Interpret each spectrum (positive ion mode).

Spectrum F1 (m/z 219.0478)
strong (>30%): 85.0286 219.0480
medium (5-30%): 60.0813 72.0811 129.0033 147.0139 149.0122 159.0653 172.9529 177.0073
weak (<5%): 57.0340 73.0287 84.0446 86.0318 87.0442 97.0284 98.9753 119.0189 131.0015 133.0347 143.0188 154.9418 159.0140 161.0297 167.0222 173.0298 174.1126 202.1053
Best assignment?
Best ion formula, uncertain: C6H12NaO7+. A better scan would help confirm this. RT 0.3 min.
Candidates for C6H12O7 [M+Na]+, with the chance of each: 6-hydroperoxycyclohexane-1,2,3,4,5-pentol, OOC1C(O)C(O)C(O)C(O)C1O (0.04) | 6-(hydroperoxymethyl)oxane-2,3,4,5-tetrol, OOCC1OC(O)C(O)C(O)C1O (0.04) | 1-(dioxiran-3-yl)pentane-1,2,3,4,5-pentol, OCC(O)C(O)C(O)C(O)C1OO1 (0.03) | 2-hydroperoxy-6-(hydroxymethyl)oxane-3,4,5-triol, OCC1OC(OO)C(O)C(O)C1O (0.03) | not listed (0.86)
Assigned peaks: m/z 57.0340 C3H5O+ | m/z 73.0287 C3H5O2+ | m/z 85.0286 C4H5O2+ | m/z 87.0442 C4H7O2+ | m/z 97.0284 C5H5O2+ | m/z 129.0033 CH5O7+ (C5H7Na lost) | m/z 143.0188 C2H7O7+ (C4H5Na lost) | m/z 219.0480 C6H12NaO7+ (precursor)

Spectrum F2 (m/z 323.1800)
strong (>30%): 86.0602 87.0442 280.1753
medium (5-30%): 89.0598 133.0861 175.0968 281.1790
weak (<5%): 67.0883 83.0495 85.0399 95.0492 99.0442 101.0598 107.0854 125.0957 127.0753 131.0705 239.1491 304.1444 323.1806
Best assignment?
Precursor loses HNCO to 280.1753. Low-mass fragments fit 89.0598 C4H9O2+, 87.0442 C4H7O2+, 86.0602 C4H8NO+. Often a marker: 89.0598 (polyethylene glycol unit); isomers are possible. Ranked ion formulas (unconfirmed): C13H27N2O7+ (89% of fragment height). RT 1.4 min.

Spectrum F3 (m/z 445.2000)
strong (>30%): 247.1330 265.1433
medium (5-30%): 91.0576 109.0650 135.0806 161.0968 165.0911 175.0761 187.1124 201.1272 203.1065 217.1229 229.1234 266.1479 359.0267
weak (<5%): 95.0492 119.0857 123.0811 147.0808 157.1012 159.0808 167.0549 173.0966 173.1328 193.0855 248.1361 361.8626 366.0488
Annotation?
Ranked ion formulas (unconfirmed): C20H33N2O7S+ (96% of fragment height). RT 1.6 min.

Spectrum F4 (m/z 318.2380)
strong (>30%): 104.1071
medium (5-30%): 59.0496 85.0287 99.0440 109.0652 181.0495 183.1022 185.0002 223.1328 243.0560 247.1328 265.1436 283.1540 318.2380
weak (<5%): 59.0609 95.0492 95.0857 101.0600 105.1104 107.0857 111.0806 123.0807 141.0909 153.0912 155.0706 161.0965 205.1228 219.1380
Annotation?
Low-mass fragments fit 104.1071 C5H14NO+, 85.0287 C4H5O2+, 59.0496 C3H7O+. Often a marker: 104.1071 (choline); isomers are possible. Ranked ion formulas (unconfirmed): C15H32N3O4+ (53% of fragment height). RT 1.9 min.

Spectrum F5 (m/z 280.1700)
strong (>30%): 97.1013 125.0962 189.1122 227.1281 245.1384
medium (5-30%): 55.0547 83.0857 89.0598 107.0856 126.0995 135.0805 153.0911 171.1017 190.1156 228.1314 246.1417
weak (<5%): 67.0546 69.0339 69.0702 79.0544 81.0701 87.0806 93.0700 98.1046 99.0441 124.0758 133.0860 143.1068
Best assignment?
Low-mass fragments fit 107.0856 C8H11+, 97.1013 C7H13+, 89.0598 C4H9O2+, 83.0857 C6H11+, 55.0547 C4H7+. RT 2.2 min.

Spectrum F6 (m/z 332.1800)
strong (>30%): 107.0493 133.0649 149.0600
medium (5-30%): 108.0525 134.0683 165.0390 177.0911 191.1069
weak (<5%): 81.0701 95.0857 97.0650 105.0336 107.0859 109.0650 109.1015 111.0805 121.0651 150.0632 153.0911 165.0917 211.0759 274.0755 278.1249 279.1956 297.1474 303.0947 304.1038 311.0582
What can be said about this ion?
Best ion formula, uncertain: C14H26N3O6+. The call may need more than this one scan. RT 2.7 min.
Assigned peaks: m/z 107.0493 C7H7O+ | m/z 133.0649 C9H9O+ | m/z 149.0600 C9H9O2+ | m/z 165.0390 C5H9O6+ | m/z 177.0911 C11H13O2+ | m/z 191.1069 C12H15O2+

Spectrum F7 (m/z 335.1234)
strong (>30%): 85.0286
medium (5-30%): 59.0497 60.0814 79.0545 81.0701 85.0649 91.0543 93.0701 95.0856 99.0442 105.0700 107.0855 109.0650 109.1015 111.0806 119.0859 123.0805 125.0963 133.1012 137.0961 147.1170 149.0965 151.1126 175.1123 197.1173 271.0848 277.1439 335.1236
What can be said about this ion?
Best ion formula, uncertain: C16H19N2O6+. The call may need more than this one scan. RT 2.7 min.
Assigned peaks: m/z 59.0497 C3H7O+ | m/z 60.0814 C3H10N+ | m/z 79.0545 C6H7+ | m/z 81.0701 C6H9+ | m/z 85.0286 C4H5O2+ | m/z 85.0649 C5H9O+ | m/z 91.0543 C7H7+ | m/z 93.0701 C7H9+ | m/z 95.0856 C7H11+ | m/z 99.0442 C5H7O2+ | m/z 105.0700 C8H9+ | m/z 107.0855 C8H11+ | m/z 109.0650 C7H9O+ | m/z 109.1015 C8H13+ | m/z 111.0806 C7H11O+ | m/z 119.0859 C9H11+ | m/z 123.0805 C8H11O+ | m/z 125.0963 C8H13O+ | m/z 133.1012 C10H13+ | m/z 137.0961 C9H13O+ | m/z 147.1170 C11H15+ | m/z 149.0965 C10H13O+ | m/z 151.1126 C10H15O+ | m/z 175.1123 C12H15O+ | m/z 271.0848 C15H13NO4+• | m/z 335.1236 C16H19N2O6+ (precursor)

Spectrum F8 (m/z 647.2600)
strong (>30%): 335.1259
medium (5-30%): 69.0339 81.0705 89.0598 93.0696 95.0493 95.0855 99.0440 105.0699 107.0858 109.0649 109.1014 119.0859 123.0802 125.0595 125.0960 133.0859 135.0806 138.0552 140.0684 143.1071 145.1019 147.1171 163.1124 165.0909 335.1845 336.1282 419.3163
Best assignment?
Low-mass fragments fit 163.1124 C11H15O+, 147.1171 C11H15+, 145.1019 C11H13+, 119.0859 C9H11+, 109.1014 C8H13+, 107.0858 C8H11+, 105.0699 C8H9+, 95.0855 C7H11+, 93.0696 C7H9+, 89.0598 C4H9O2+, 81.0705 C6H9+. Often a marker: 89.0598 (polyethylene glycol unit); isomers are possible. RT 2.7 min.

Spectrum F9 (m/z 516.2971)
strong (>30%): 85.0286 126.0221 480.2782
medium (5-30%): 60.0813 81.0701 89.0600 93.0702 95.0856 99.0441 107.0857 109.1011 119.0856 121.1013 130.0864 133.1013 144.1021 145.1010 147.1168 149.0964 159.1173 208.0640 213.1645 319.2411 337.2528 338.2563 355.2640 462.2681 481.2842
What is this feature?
Ion C26H46NO7S+, likely [M+H]+ of C26H45NO7S; structure open. Class: Steroids and steroid derivatives. RT 2.9 min.
Candidates for C26H45NO7S [M+H]+, with the chance of each: taurohyocholic acid, CC(CCC(=O)NCCS(=O)(=O)O)C1CCC2C3C(O)C(O)C4CC(O)CCC4(C)C3CCC12C (0.07) | CC(CCC(=O)NCCS(=O)(=O)O)C1CCC2C3(O)CCC4CC(O)CCC4(C)C3CC(O)C12C (0.05) | not listed (0.88)
Assigned peaks: m/z 60.0813 C3H10N+ | m/z 81.0701 C6H9+ | m/z 85.0286 C4H5O2+ | m/z 93.0702 C7H9+ | m/z 95.0856 C7H11+ | m/z 99.0441 C5H7O2+ | m/z 107.0857 C8H11+ | m/z 109.1011 C8H13+ | m/z 119.0856 C9H11+ | m/z 121.1013 C9H13+ | m/z 126.0221 C2H8NO3S+ | m/z 130.0864 C6H12NO2+ | m/z 133.1013 C10H13+ | m/z 144.1021 C7H14NO2+ | m/z 145.1010 C11H13+ | m/z 147.1168 C11H15+ | m/z 149.0964 C10H13O+ | m/z 159.1173 C12H15+ | m/z 208.0640 C7H14NO4S+ | m/z 213.1645 C16H21+ | m/z 319.2411 C24H31+ | m/z 337.2528 C24H33O+ | m/z 355.2640 C24H35O2+ | m/z 462.2681 C26H40NO4S+ (3 H2O lost) | m/z 480.2782 C26H42NO5S+ (2 H2O lost)

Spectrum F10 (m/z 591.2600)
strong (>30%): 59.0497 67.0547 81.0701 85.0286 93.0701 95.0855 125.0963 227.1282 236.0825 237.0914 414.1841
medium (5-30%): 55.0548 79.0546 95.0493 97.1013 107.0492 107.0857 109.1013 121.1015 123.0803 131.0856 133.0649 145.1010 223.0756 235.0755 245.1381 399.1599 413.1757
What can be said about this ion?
Low-mass fragments fit 145.1010 C11H13+, 131.0856 C10H11+, 121.1015 C9H13+, 109.1013 C8H13+, 107.0857 C8H11+, 97.1013 C7H13+, 95.0855 C7H11+, 93.0701 C7H9+, 85.0286 C4H5O2+, 81.0701 C6H9+, 79.0546 C6H7+, 67.0547 C5H7+, 59.0497 C3H7O+, 55.0548 C4H7+. RT 3.2 min.

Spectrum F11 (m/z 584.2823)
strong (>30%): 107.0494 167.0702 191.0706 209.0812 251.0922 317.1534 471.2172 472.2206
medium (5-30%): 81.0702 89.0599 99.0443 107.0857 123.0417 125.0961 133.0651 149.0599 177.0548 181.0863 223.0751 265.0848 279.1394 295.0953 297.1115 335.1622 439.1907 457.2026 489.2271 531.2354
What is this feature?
Low-mass fragments fit 107.0857 C8H11+, 89.0599 C4H9O2+, 81.0702 C6H9+. Often a marker: 89.0599 (polyethylene glycol unit); isomers are possible. Ranked ion formulas (unconfirmed): C30H43NNaO9+ (100% of fragment height). RT 3.4 min.

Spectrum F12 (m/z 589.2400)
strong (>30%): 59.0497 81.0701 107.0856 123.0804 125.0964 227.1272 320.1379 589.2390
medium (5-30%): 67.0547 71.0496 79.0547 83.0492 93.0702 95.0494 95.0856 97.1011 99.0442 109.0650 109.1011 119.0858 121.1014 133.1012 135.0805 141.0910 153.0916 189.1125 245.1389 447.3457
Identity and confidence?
Low-mass fragments fit 133.1012 C10H13+, 121.1014 C9H13+, 119.0858 C9H11+, 109.1011 C8H13+, 107.0856 C8H11+, 97.1011 C7H13+, 95.0856 C7H11+, 93.0702 C7H9+, 81.0701 C6H9+, 79.0547 C6H7+, 67.0547 C5H7+, 59.0497 C3H7O+. RT 3.4 min.

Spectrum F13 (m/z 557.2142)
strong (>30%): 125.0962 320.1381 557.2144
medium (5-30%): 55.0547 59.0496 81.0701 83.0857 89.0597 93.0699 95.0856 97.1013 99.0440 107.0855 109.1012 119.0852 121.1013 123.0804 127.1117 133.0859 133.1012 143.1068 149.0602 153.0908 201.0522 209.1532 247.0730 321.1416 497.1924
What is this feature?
Precursor loses C2H4O2 to 497.1924. Low-mass fragments fit 133.1012 C10H13+, 121.1013 C9H13+, 119.0852 C9H11+, 109.1012 C8H13+, 107.0855 C8H11+, 97.1013 C7H13+, 95.0856 C7H11+, 93.0699 C7H9+, 89.0597 C4H9O2+, 83.0857 C6H11+, 81.0701 C6H9+, 59.0496 C3H7O+, 55.0547 C4H7+. Often a marker: 89.0597 (polyethylene glycol unit); isomers are possible. RT 3.7 min.

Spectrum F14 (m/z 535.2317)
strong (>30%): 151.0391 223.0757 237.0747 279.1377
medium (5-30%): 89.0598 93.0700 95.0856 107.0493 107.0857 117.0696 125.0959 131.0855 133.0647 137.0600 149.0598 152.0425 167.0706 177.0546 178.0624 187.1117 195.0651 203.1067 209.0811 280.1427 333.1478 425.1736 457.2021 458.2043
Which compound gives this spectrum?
Low-mass fragments fit 131.0855 C10H11+, 117.0696 C9H9+, 107.0857 C8H11+, 95.0856 C7H11+, 93.0700 C7H9+, 89.0598 C4H9O2+. Ranked ion formulas (unconfirmed): C29H36NaO8+ (96% of fragment height). RT 3.7 min.

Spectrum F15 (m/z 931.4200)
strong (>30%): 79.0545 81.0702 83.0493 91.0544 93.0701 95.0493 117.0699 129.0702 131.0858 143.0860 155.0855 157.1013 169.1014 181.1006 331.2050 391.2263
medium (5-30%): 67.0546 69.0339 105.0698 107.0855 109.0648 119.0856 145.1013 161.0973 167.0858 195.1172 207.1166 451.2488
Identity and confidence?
Low-mass fragments fit 169.1014 C13H13+, 157.1013 C12H13+, 155.0855 C12H11+, 145.1013 C11H13+, 143.0860 C11H11+, 131.0858 C10H11+, 129.0702 C10H9+, 119.0856 C9H11+, 117.0699 C9H9+, 107.0855 C8H11+, 105.0698 C8H9+, 93.0701 C7H9+, 91.0544 C7H7+, 81.0702 C6H9+, 79.0545 C6H7+, 67.0546 C5H7+. Often a marker: 91.0544 (benzyl or tropylium); isomers are possible. RT 3.8 min.

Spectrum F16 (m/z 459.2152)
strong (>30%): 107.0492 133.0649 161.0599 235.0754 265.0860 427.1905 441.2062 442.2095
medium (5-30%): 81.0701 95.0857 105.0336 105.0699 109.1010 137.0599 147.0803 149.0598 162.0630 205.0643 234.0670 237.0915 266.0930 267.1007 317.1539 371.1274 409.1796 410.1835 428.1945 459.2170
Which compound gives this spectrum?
Precursor loses H2O to 441.2062, CH4O to 427.1905. Low-mass fragments fit 109.1010 C8H13+, 105.0699 C8H9+, 95.0857 C7H11+, 81.0701 C6H9+. Ranked ion formulas (unconfirmed): C27H32NaO5+ (97% of fragment height). RT 3.8 min.

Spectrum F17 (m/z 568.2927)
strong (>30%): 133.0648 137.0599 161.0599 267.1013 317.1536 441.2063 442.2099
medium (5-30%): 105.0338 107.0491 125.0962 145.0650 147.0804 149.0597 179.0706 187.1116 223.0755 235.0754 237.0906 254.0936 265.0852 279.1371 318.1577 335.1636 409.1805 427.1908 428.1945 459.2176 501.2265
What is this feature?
Unknown. RT 3.9 min.

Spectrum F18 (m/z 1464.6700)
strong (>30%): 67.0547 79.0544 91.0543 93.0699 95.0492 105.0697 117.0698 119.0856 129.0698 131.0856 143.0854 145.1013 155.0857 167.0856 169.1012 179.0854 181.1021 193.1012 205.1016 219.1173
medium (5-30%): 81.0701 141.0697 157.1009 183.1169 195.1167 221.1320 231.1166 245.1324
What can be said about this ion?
Low-mass fragments fit 169.1012 C13H13+, 157.1009 C12H13+, 155.0857 C12H11+, 145.1013 C11H13+, 143.0854 C11H11+, 141.0697 C11H9+, 131.0856 C10H11+, 129.0698 C10H9+, 119.0856 C9H11+, 117.0698 C9H9+, 105.0697 C8H9+, 93.0699 C7H9+, 91.0543 C7H7+, 81.0701 C6H9+, 79.0544 C6H7+, 67.0547 C5H7+. Often a marker: 91.0543 (benzyl or tropylium); isomers are possible. RT 4.1 min.

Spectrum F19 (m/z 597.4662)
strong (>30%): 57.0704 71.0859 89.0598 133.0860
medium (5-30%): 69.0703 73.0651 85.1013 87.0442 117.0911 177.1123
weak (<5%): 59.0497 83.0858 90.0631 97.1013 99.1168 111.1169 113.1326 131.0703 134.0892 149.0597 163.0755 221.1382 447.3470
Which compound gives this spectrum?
Best ion formula, uncertain: C30H65N2O9+. Another ion of the same compound would help confirm this. RT 4.6 min.
Assigned peaks: m/z 57.0704 C4H9+ | m/z 69.0703 C5H9+ | m/z 71.0859 C5H11+ | m/z 73.0651 C4H9O+ | m/z 85.1013 C6H13+ | m/z 87.0442 C4H7O2+ | m/z 89.0598 C4H9O2+ | m/z 99.1168 C7H15+ | m/z 117.0911 C6H13O2+ | m/z 133.0860 C6H13O3+ | m/z 149.0597 C9H9O2+ | m/z 177.1123 C8H17O4+

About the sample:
Organism: Homo sapiens
Mass spectrometer: Q Exactive
Study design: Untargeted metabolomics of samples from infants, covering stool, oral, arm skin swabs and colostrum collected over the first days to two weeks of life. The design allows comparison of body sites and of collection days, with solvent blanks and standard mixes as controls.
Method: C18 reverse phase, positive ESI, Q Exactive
Time: day 5
Extract: ethanol-water (9:1)
Material: feces
